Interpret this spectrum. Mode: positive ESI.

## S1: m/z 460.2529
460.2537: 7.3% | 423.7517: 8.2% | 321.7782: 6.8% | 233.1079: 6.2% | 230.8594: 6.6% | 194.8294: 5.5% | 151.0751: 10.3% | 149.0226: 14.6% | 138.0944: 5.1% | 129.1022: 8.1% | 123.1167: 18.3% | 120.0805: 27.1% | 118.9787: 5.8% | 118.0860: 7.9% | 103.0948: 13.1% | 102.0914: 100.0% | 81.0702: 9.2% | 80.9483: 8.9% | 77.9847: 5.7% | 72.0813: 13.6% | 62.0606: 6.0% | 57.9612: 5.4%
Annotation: Low-mass fragments fit 151.0751 C9H11O2+, 129.1022 C6H13N2O+, 123.1167 C9H15+, 120.0805 C8H10N+, 118.0860 C5H12NO2+, 102.0914 C5H12NO+, 81.0702 C6H9+. Possible markers: 120.0805 (phenylalanine immonium). Observed at 2.8 min.

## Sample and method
Sample origin: Homo sapiens
MS platform: Q Exactive
Material: blood plasma
Study: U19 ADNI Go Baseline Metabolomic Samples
